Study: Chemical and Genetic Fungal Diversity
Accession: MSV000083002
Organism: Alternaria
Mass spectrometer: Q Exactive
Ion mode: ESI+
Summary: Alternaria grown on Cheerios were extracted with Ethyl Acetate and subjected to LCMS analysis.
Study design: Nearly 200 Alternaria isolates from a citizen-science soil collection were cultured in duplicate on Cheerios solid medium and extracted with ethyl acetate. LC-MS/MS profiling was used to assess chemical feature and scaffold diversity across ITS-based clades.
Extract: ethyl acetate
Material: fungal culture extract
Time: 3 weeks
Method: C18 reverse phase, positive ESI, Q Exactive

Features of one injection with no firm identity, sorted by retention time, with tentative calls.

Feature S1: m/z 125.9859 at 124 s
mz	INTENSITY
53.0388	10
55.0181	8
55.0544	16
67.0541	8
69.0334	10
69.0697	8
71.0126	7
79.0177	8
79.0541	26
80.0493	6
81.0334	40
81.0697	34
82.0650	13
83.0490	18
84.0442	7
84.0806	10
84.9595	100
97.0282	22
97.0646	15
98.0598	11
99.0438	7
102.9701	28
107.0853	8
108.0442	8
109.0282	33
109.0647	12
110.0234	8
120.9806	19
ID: Low-mass fragments fit 79.0177 C5H3O+.

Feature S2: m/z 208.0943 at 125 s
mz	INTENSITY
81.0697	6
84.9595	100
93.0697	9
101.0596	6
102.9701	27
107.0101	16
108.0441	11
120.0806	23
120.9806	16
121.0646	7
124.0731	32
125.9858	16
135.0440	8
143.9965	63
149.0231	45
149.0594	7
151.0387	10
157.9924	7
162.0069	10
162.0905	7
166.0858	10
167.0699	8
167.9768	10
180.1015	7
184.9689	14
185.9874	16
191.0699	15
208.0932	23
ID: Ion formula probably C9H15NNaO3+. This ion alone may not settle the call. Much of the strong signal is not assigned to this ion.

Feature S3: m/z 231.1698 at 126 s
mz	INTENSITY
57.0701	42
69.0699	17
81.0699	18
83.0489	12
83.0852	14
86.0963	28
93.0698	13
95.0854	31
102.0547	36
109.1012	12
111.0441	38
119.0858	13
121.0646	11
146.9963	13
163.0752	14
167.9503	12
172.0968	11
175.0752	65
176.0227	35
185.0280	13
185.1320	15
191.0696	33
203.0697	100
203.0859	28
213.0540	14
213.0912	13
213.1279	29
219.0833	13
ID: Ion formula probably C11H23N2O3+. This scan alone may not settle the call.
